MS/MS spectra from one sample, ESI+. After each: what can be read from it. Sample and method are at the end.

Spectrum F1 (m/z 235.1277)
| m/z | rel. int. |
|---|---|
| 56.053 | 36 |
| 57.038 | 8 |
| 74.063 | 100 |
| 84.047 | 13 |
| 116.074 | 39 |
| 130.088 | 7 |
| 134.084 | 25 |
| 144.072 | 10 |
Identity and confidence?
Tentative composition C9H19N2O5+. The call may need more than this one scan. Much of the strong signal is not assigned to this ion. Retention time: 1.2 min.

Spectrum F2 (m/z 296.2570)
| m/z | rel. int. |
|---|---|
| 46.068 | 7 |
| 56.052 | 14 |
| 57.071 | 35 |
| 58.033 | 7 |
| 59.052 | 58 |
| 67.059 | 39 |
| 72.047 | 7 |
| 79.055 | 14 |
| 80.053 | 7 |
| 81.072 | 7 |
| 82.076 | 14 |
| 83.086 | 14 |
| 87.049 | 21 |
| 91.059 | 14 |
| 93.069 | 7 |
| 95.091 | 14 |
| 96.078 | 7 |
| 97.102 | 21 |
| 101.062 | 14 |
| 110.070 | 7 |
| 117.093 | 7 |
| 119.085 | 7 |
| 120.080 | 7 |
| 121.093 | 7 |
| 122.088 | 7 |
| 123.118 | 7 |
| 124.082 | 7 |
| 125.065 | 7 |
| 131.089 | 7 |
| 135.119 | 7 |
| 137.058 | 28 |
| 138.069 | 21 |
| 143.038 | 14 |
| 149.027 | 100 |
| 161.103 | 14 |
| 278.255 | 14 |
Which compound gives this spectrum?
Tentative composition C18H34NO2+. The call may need more than this one scan. Retention time: 1.2 min.

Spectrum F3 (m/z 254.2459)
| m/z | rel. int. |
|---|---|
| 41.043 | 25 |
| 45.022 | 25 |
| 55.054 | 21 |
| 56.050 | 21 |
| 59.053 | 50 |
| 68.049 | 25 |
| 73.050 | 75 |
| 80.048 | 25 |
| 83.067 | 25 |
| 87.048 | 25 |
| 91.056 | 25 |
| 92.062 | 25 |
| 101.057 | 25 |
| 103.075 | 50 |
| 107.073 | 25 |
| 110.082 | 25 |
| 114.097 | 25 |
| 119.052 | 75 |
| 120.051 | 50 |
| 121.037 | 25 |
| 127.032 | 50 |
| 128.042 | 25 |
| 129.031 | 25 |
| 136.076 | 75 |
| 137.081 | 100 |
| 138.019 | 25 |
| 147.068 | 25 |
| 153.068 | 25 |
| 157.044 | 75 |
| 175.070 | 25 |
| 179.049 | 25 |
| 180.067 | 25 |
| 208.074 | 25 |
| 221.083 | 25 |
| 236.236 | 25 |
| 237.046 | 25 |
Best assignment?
Tentative composition C16H32NO+. A better scan would help confirm this. Much of the strong signal is not assigned to this ion. Retention time: 1.2 min.

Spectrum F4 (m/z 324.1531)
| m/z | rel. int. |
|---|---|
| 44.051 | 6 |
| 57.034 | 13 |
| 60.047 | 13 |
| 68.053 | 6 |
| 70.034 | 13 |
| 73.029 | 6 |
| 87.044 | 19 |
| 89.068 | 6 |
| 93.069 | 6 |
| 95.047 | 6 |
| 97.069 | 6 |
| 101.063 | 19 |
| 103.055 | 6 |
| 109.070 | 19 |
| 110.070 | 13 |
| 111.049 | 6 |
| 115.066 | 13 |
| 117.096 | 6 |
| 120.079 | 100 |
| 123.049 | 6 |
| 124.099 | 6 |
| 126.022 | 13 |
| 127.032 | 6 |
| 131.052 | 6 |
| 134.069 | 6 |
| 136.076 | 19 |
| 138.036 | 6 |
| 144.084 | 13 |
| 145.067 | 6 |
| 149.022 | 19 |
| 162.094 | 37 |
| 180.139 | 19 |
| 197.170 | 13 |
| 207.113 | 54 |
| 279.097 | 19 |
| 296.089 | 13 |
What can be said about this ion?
Tentative composition C15H22N3O5+. The call may need more than this one scan. Retention time: 1.2 min.
Peak assignments: 279.097 = C13H15N2O5+ loss of C2H7N; 207.113 = C11H15N2O2+ loss of C4H7NO3; 180.139 = C11H18NO+ loss of C4H4N2O4; 162.094 = C10H12NO+ loss of C5H10N2O4; 149.022 = C3H5N2O5+ loss of C12H17N; 145.067 = C10H9O+ loss of C5H13N3O4; 136.076 = C8H10NO+ loss of C7H12N2O4; 131.052 = C9H7O+ loss of C6H15N3O4; 103.055 = C8H7+; 93.069 = C7H9+; 87.044 = C4H7O2+; 73.029 = C3H5O2+; 57.034 = C3H5O+; 44.051 = C2H6N+
Structure candidates for C15H21N3O5 [M+H]+, most likely first: Gly-Thr-Phe, CC(O)C(NC(=O)CN)C(=O)NC(Cc1ccccc1)C(=O)O 33%; Thr-Gly-Phe, CC(O)C(N)C(=O)NCC(=O)NC(Cc1ccccc1)C(=O)O 3%; none of these 64%

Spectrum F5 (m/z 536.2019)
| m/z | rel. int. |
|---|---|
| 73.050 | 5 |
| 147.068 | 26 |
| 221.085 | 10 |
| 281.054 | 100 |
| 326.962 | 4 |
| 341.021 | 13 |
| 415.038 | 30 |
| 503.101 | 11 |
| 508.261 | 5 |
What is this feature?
Reads as siloxane background ion. Retention time: 1.2 min.

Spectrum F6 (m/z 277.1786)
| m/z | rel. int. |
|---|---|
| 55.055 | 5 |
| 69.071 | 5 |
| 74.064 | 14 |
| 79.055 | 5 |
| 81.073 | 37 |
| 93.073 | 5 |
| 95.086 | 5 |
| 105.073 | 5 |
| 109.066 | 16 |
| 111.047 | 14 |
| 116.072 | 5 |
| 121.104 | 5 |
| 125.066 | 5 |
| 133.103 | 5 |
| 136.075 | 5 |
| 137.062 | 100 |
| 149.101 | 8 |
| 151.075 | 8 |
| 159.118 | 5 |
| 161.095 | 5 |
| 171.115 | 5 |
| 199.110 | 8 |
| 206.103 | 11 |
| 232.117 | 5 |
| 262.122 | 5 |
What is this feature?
Tentative composition C17H25O3+. A better scan would help confirm this. Retention time: 1.2 min.
Peak assignments: 159.118 = C12H15+ loss of C5H10O3; 151.075 = C9H11O2+ loss of C8H14O; 137.062 = C8H9O2+ loss of C9H16O; 133.103 = C10H13+ loss of C7H12O3; 121.104 = C9H13+ loss of C8H12O3; 109.066 = C7H9O+ loss of C10H16O2; 95.086 = C7H11+ loss of C10H14O3; 79.055 = C6H7+ loss of C11H18O3; 69.071 = C5H9+; 55.055 = C4H7+

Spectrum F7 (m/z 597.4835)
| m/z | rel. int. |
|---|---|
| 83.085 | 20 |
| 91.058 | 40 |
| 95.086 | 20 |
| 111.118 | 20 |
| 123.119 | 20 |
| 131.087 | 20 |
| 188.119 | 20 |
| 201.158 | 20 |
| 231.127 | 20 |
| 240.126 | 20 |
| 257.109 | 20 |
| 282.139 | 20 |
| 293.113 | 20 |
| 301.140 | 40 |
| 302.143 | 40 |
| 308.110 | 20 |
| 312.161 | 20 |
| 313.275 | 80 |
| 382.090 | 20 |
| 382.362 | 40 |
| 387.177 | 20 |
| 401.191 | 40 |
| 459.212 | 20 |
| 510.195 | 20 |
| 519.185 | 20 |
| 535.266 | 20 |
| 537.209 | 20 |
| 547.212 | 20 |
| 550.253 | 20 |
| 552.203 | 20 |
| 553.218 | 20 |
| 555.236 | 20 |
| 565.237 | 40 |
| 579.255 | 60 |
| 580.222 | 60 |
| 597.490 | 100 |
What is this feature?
Fragments with one fitting formula: 131.087 C10H11+, 123.119 C9H15+, 111.118 C8H15+, 95.086 C7H11+. Retention time: 1.2 min.

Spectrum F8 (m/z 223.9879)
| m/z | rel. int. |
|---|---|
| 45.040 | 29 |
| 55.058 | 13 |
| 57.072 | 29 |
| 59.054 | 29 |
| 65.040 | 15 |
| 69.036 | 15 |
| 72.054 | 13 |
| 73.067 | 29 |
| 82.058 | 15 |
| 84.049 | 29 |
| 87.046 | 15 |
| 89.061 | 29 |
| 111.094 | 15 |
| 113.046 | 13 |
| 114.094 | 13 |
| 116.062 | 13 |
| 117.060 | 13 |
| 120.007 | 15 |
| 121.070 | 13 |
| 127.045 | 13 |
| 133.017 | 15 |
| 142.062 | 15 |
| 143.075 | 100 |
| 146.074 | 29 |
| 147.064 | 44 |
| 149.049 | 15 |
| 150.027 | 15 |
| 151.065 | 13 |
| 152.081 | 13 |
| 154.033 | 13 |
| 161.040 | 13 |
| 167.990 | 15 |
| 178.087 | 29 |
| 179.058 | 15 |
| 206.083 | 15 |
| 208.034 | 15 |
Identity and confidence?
Not annotated. Retention time: 1.2 min.

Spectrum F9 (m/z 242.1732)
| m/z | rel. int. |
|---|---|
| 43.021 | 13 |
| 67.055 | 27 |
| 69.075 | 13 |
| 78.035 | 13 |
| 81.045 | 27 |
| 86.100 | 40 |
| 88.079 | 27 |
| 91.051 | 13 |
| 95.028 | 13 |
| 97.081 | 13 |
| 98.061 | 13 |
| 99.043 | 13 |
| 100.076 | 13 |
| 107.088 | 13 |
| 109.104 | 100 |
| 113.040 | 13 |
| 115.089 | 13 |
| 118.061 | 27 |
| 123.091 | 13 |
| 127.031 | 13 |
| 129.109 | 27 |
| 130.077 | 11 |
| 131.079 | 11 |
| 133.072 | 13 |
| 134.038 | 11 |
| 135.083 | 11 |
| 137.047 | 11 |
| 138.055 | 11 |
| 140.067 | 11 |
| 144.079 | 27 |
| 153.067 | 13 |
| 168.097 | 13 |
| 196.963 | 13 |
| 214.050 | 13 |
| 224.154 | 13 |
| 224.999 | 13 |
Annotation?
Unassigned. Retention time: 1.2 min.

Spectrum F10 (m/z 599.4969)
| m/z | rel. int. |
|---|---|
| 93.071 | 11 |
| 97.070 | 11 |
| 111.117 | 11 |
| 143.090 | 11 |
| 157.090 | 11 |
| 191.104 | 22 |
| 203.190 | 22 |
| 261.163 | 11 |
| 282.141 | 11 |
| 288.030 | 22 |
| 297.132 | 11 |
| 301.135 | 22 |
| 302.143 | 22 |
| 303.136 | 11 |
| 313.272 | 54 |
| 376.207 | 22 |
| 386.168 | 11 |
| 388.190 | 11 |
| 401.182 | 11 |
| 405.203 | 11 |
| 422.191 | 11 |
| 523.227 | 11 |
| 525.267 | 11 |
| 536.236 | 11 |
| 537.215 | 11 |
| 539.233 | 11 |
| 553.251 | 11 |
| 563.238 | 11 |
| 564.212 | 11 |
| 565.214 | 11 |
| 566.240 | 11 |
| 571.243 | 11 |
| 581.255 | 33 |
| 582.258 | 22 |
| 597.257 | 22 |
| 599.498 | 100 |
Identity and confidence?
Fragments with one fitting formula: 111.117 C8H15+, 93.071 C7H9+. Retention time: 1.2 min.

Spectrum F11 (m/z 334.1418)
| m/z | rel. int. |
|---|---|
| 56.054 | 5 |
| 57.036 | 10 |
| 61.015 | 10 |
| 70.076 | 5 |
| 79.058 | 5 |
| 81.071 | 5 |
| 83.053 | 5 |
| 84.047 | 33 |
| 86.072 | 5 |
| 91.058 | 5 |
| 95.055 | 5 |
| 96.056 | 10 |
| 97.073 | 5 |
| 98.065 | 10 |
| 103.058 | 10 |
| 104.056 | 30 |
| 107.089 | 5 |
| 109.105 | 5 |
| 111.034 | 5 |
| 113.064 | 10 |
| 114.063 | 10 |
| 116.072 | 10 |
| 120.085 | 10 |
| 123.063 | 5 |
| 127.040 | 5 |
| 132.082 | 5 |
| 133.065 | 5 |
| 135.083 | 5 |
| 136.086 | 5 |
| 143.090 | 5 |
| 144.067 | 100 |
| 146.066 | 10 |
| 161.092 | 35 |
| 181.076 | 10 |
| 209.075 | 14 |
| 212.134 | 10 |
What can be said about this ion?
Fragments with one fitting formula: 161.092 C6H13N2O3+, 144.067 C6H10NO3+, 116.072 C5H10NO2+. Retention time: 1.2 min.

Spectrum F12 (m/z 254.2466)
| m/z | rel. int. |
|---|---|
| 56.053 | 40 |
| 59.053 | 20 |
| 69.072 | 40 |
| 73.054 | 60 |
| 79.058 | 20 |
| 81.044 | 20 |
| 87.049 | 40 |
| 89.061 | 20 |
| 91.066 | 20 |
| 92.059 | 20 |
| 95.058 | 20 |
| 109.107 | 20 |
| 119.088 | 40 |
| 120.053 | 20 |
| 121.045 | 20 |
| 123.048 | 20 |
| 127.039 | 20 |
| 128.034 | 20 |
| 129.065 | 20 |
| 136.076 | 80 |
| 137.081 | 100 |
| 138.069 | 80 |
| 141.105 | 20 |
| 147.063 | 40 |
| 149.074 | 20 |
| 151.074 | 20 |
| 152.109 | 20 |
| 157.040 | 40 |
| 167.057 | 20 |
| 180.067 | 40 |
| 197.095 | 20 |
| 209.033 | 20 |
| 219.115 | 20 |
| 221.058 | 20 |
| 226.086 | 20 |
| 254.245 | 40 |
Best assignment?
Tentative composition C16H32NO+. A better scan would help confirm this. Much of the strong signal is not assigned to this ion. Retention time: 1.2 min.

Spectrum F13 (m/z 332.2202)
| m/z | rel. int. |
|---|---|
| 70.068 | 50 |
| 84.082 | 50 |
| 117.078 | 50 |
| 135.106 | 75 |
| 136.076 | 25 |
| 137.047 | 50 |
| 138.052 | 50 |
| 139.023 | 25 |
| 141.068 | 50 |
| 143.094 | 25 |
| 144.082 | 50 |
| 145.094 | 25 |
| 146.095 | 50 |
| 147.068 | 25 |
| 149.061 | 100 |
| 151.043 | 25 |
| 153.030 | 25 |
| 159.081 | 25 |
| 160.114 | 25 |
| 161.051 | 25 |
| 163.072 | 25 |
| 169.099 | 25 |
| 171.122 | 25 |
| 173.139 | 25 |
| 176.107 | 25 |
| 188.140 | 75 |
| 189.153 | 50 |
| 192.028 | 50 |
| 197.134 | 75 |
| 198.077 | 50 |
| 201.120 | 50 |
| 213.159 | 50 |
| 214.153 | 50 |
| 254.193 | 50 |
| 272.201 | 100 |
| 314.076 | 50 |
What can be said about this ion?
Neutral losses: C2H4O2 to 272.201. Fragments with one fitting formula: 160.114 C11H14N+, 144.082 C10H10N+, 84.082 C5H10N+. Retention time: 1.2 min.

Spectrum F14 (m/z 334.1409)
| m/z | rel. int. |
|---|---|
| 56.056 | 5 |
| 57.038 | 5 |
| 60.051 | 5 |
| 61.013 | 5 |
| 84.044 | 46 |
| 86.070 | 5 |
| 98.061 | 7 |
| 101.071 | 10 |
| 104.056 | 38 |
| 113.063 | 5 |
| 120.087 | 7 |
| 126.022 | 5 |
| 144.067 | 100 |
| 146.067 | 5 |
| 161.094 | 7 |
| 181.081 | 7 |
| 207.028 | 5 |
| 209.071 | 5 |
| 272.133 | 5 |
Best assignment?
Fragments with one fitting formula: 144.067 C6H10NO3+, 101.071 C4H9N2O+. Retention time: 1.2 min.

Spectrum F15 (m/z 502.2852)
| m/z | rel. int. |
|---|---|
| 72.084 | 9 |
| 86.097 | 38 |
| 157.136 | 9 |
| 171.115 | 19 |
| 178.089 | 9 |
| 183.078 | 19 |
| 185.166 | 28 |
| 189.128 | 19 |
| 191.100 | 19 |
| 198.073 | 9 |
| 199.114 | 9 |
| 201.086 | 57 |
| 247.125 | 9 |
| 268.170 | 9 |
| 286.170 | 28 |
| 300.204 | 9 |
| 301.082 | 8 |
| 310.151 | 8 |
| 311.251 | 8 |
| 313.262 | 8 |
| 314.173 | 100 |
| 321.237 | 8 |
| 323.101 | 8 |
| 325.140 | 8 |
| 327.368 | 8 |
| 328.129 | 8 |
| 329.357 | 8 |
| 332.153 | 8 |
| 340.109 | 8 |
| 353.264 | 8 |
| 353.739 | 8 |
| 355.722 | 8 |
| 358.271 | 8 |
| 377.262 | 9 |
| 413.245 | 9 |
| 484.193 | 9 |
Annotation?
Tentative composition C22H40N5O8+. The call may need more than this one scan. Retention time: 1.2 min.
Peak assignments: 358.271 = C18H36N3O4+ loss of C4H4N2O4; 328.129 = C12H18N5O6+ loss of C10H22O2; 314.173 = C14H24N3O5+ loss of C8H16N2O3; 313.262 = C16H33N4O2+ loss of C6H7NO6; 311.251 = C21H31N2+ loss of CH9N3O8; 301.082 = C10H13N4O7+; 300.204 = C13H26N5O3+; 247.125 = C17H15N2+; 199.114 = C14H15O+; 198.073 = C4H12N3O6+; 189.128 = C13H17O+; 185.166 = C10H21N2O+; 183.078 = C8H11N2O3+; 178.089 = C10H12NO2+; 171.115 = C8H15N2O2+; 157.136 = C8H17N2O+; 86.097 = C5H12N+

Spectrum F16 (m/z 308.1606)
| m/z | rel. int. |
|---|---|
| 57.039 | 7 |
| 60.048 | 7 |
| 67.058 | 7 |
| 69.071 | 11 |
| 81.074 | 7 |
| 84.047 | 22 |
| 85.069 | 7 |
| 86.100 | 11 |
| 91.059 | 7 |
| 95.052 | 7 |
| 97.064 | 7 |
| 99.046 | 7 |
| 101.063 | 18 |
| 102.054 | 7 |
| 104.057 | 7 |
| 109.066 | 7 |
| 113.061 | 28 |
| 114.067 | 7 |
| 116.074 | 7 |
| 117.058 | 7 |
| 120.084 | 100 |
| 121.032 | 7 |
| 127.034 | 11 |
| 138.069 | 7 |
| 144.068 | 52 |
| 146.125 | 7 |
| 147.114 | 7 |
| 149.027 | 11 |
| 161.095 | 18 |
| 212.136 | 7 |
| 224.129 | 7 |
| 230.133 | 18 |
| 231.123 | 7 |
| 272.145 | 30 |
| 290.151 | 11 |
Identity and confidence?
Neutral losses: H2O to 290.151. Fragments with one fitting formula: 102.054 C4H8NO2+, 69.071 C5H9+. Retention time: 1.2 min.

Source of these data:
Species: Haliotis discus hannai
Mass spectrometer: ABI Sciex 5600 TripleTOF
This injection: method: positive ion mode, HILIC; treatment: 31 °C acute heat for 3 hours; material: hepatopancreas; acclimation: 30 °C for 62 days; chromatography: HILIC; Acquity UPLC BEH Amide (100 x 2.1mm, 1.7µm); heat exposure: group H exposure to 31°C for 3hours
Study: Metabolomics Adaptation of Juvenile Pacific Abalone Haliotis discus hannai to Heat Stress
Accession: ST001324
